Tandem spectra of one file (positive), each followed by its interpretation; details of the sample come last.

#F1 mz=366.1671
(70.066,220) <C4H8N+>
(72.081,395) <C4H10N+>
(86.097,471) <C5H12N+>
(102.055,427) <C4H8NO2+>
(120.081,999)
(155.082,290) <C7H11N2O2+>
(166.087,450) <C9H12NO2+>
(173.092,727) <C7H13N2O3+ (C10H11NO3 lost)>
(201.087,420) <C8H13N2O4+ (C9H11NO2 lost)>
(219.150,338) <C13H19N2O+ (C4H5NO5 lost)>
Which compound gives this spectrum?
Tentatively Glu-Ala-Phe, CC(NC(=O)C(N)CCC(=O)O)C(=O)NC(Cc1ccccc1)C(=O)O or a related isomer (C17H23N3O6, [M+H]+). tR 100 s.
Structure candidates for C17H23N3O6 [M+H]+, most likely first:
- Glu-Ala-Phe, CC(NC(=O)C(N)CCC(=O)O)C(=O)NC(Cc1ccccc1)C(=O)O 42%
- none of these 58%

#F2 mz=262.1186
(70.066,170) <C4H8N+ (C9H8N2O3 lost)>
(86.097,163) <C5H12N+ (C8H4N2O3 lost)>
(104.053,342)
(116.071,267) <C5H10NO2+ (C8H6N2O lost)>
(120.081,177)
(132.081,267) <C9H10N+ (C4H6N2O3 lost)>
(170.060,163) <C11H8NO+ (C2H8N2O2 lost)>
(188.071,999) <C11H10NO2+ (C2H6N2O lost)>
(205.097,245) <C11H13N2O2+ (C2H3NO lost)>
(216.114,194) <C12H14N3O+ (CH2O2 lost)>
What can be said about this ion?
Tentatively Glycyl-tryptophan, NCC(=O)NC(Cc1c[nH]c2ccccc12)C(=O)O or a related isomer (C13H15N3O3, [M+H]+). Class: Carboxylic acids and derivatives. tR 98 s.
Structure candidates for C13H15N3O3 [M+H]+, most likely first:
- Glycyl-tryptophan, NCC(=O)NC(Cc1c[nH]c2ccccc12)C(=O)O 69%
- none of these 31%

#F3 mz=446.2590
(70.066,606) <C4H8N+>
(72.081,797) <C4H10N+>
(74.060,218) <C3H8NO+>
(84.081,200) <C5H10N+>
(86.097,999) <C5H12N+>
(129.102,237)
(187.072,210) <C7H11N2O4+>
(200.140,193) <C9H18N3O2+>
(201.124,200) <C9H17N2O3+>
(229.155,209) <C11H21N2O3+>
Which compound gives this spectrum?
Best ion formula, uncertain: C19H36N5O7+. A better scan would help confirm this. tR 97 s.

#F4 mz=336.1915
(70.066,180) <C4H8N+>
(72.081,345) <C4H10N+>
(84.081,144) <C5H10N+>
(86.035,118)
(86.097,274) <C5H12N+>
(120.081,383)
(129.102,76)
(136.076,86) <C8H10NO+>
(219.150,214) <C13H19N2O+ (C4H7NO3 lost)>
(234.124,999) <C12H16N3O2+ (C5H10O2 lost)>
Best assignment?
Tentatively Phe-Ala-Val, CC(NC(=O)C(N)Cc1ccccc1)C(=O)NC(C(=O)O)C(C)C or a related isomer (C17H25N3O4, [M+H]+). tR 103 s.
Structure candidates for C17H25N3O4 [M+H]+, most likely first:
- Phe-Val-Ala, CC(NC(=O)C(NC(=O)C(N)Cc1ccccc1)C(C)C)C(=O)O 10%
- Phe-Ala-Val, CC(NC(=O)C(N)Cc1ccccc1)C(=O)NC(C(=O)O)C(C)C 7%
- none of these 83%

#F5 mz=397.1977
(70.066,351) <C4H8N+>
(72.081,286) <C4H10N+>
(84.081,243) <C5H10N+>
(86.097,595) <C5H12N+>
(120.081,557)
(136.076,296) <C8H10NO+>
(187.144,999) <C9H19N2O2+>
(198.092,368) <C13H12NO+ (C6H17NO6 lost)>
(234.113,270) <C13H16NO3+ (C6H13NO4 lost)>
(343.166,966) <C19H23N2O4+ (3 H2O lost)>
Identity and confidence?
C19H29N2O7+; most likely C19H28N2O7 as [M+H]+. No structure assigned. A better scan would help confirm this. tR 104 s.

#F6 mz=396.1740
(70.066,371) <C4H8N+>
(72.081,335) <C4H10N+>
(84.081,249) <C5H10N+>
(86.097,517) <C5H12N+>
(120.081,313)
(136.076,569) <C8H10NO+>
(166.087,289) <C9H12NO2+>
(203.103,327) <C8H15N2O4+ (C10H11NO3 lost)>
(251.103,999) <C12H15N2O4+ (C6H11NO3 lost)>
(341.154,274)
Which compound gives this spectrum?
Tentatively Asp-Tyr-Val, CC(C)C(NC(=O)C(Cc1ccc(O)cc1)NC(=O)C(N)CC(=O)O)C(=O)O or a related isomer (C18H25N3O7, [M+H]+). tR 98 s.
Structure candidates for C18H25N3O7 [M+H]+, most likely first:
- Asp-Tyr-Val, CC(C)C(NC(=O)C(Cc1ccc(O)cc1)NC(=O)C(N)CC(=O)O)C(=O)O 39%
- none of these 61%

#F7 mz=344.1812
(70.066,999) <C4H8N+>
(72.081,199) <C4H10N+>
(86.097,447) <C5H12N+>
(116.071,100) <C5H10NO2+>
(129.102,170)
(185.092,427) <C8H13N2O3+ (C7H13NO3 lost)>
(200.140,136) <C9H18N3O2+ (C6H8O4 lost)>
(213.087,230) <C9H13N2O4+ (C6H13NO2 lost)>
(229.155,268) <C11H21N2O3+ (C4H5NO3 lost)>
(344.182,122) <C15H26N3O6+ precursor>
Annotation?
Tentatively Asp-Pro-Ile, CCC(C)C(NC(=O)C1CCCN1C(=O)C(N)CC(=O)O)C(=O)O or a related isomer (C15H25N3O6, [M+H]+). tR 95 s.
Structure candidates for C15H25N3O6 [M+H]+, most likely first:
- Asp-Pro-Ile, CCC(C)C(NC(=O)C1CCCN1C(=O)C(N)CC(=O)O)C(=O)O 24%
- Asp-Pro-Leu, CC(C)CC(NC(=O)C1CCCN1C(=O)C(N)CC(=O)O)C(=O)O 16%
- none of these 60%

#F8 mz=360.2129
(70.065,229) <C4H8N+>
(72.081,569) <C4H10N+>
(84.045,180) <C4H6NO+>
(86.097,999) <C5H12N+>
(118.086,515) <C5H12NO2+>
(132.102,442) <C6H14NO2+>
(182.129,418) <C9H16N3O+ (C7H14O5 lost)>
(183.113,410) <C9H15N2O2+ (C7H15NO4 lost)>
(197.129,357) <C10H17N2O2+ (C6H13NO4 lost)>
(215.139,430) <C10H19N2O3+ (C6H11NO3 lost)>
Best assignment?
C16H30N3O6+; most likely C16H29N3O6 as [M+H]+. No structure assigned. A better scan would help confirm this. tR 104 s.

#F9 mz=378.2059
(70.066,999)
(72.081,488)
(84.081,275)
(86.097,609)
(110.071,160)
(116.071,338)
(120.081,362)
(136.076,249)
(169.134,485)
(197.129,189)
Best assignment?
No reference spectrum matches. Formula candidates: C16H32N3O5S+ 0.24. Low-mass fragments fit 116.071 C5H10NO2+, 86.097 C5H12N+, 84.081 C5H10N+, 72.081 C4H10N+, 70.066 C4H8N+. tR 96 s.

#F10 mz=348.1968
(70.066,67) <C4H8N+>
(72.081,999) <C4H10N+>
(73.084,40)
(84.081,55) <C5H10N+>
(86.097,108) <C5H12N+>
(150.059,135) <C5H12NO2S+ (C10H18N2O2 lost)>
(171.149,726) <C9H19N2O+ (C6H11NO3S lost)>
(172.153,70)
(199.144,289) <C10H19N2O2+ (C5H11NO2S lost)>
(249.127,63) <C10H21N2O3S+ (C5H9NO lost)>
What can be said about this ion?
Tentatively Val-Val-Met, CSCCC(NC(=O)C(NC(=O)C(N)C(C)C)C(C)C)C(=O)O or a related isomer (C15H29N3O4S, [M+H]+). tR 99 s.
Structure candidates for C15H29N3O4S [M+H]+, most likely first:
- Val-Val-Met, CSCCC(NC(=O)C(NC(=O)C(N)C(C)C)C(C)C)C(=O)O 55%
- none of these 45%

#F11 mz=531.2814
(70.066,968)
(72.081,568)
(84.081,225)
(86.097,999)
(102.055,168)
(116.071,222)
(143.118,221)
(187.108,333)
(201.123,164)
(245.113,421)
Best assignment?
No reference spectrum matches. Formula candidates: C27H39N4O7+ 0.09. Low-mass fragments fit 116.071 C5H10NO2+, 102.055 C4H8NO2+, 86.097 C5H12N+, 84.081 C5H10N+, 72.081 C4H10N+, 70.066 C4H8N+. tR 96 s.

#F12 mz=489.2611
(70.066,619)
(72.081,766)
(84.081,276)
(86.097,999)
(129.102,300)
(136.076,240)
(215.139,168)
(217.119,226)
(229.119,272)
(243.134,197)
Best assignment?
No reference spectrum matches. Formula candidates: C26H37N2O7+ 0.12. Low-mass fragments fit 86.097 C5H12N+, 84.081 C5H10N+, 72.081 C4H10N+, 70.066 C4H8N+. tR 104 s.

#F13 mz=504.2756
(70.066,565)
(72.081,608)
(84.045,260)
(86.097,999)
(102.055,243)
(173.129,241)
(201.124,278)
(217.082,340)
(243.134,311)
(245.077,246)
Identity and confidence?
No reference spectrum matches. No confident formula. Low-mass fragments fit 102.055 C4H8NO2+, 86.097 C5H12N+, 84.045 C4H6NO+, 72.081 C4H10N+, 70.066 C4H8N+. tR 97 s.

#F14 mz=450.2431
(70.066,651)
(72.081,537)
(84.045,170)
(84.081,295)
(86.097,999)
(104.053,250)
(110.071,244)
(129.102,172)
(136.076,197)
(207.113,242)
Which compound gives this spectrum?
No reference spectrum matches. Formula candidates: C23H36N3O4S+ 0.15. Low-mass fragments fit 86.097 C5H12N+, 84.081 C5H10N+, 84.045 C4H6NO+, 72.081 C4H10N+, 70.066 C4H8N+. tR 105 s.

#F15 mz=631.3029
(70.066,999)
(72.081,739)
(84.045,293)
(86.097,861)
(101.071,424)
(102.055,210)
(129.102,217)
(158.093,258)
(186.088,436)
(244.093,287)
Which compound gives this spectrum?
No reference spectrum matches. Formula candidates: C24H47N4O15+ 0.25. Low-mass fragments fit 102.055 C4H8NO2+, 101.071 C4H9N2O+, 86.097 C5H12N+, 84.045 C4H6NO+, 72.081 C4H10N+, 70.066 C4H8N+. tR 97 s.

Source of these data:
Sample origin: Mus musculus
Acquired on: Q Exactive
Study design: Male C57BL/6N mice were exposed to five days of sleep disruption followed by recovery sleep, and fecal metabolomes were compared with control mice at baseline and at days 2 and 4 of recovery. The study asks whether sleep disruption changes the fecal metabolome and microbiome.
Method: C18 UHPLC, Q Exactive, positive mode
Strain: C57BL/6N
Material: feces
Title: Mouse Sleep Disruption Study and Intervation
